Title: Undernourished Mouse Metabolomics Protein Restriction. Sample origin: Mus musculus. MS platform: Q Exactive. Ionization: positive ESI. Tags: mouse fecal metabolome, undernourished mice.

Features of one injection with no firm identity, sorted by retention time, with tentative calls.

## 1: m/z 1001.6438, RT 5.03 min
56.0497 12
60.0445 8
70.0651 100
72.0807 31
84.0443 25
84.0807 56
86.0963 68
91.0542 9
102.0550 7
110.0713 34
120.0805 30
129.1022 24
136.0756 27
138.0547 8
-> Small ions: 138.0547 C7H8NO2+, 136.0756 C8H10NO+, 129.1022 C6H13N2O+, 120.0805 C8H10N+, 110.0713 C5H8N3+, 102.0550 C4H8NO2+, 91.0542 C7H7+, 86.0963 C5H12N+, 84.0807 C5H10N+, 84.0443 C4H6NO+, 72.0807 C4H10N+, 70.0651 C4H8N+, 60.0445 C2H6NO+, 56.0497 C3H6N+. Possible markers: 136.0756 (tyrosine immonium), 120.0805 (phenylalanine immonium), 110.0713 (histidine immonium).

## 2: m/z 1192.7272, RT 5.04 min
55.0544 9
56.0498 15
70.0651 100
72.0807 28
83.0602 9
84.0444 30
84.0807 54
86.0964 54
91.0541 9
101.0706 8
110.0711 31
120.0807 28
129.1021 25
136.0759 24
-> Small ions: 136.0759 C8H10NO+, 129.1021 C6H13N2O+, 120.0807 C8H10N+, 110.0711 C5H8N3+, 101.0706 C4H9N2O+, 91.0541 C7H7+, 86.0964 C5H12N+, 84.0807 C5H10N+, 84.0444 C4H6NO+, 83.0602 C4H7N2+, 72.0807 C4H10N+, 70.0651 C4H8N+, 56.0498 C3H6N+, 55.0544 C4H7+. Possible markers: 136.0759 (tyrosine immonium), 120.0807 (phenylalanine immonium), 110.0711 (histidine immonium).

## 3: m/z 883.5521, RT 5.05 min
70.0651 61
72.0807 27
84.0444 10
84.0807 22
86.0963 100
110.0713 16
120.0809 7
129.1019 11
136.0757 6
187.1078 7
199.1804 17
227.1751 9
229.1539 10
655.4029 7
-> Small ions: 136.0757 C8H10NO+, 129.1019 C6H13N2O+, 120.0809 C8H10N+, 110.0713 C5H8N3+, 86.0963 C5H12N+, 84.0807 C5H10N+, 84.0444 C4H6NO+, 72.0807 C4H10N+, 70.0651 C4H8N+. Possible markers: 110.0713 (histidine immonium), 86.0963 (leucine or isoleucine immonium), 84.0807 (lysine or pipecolate immonium).
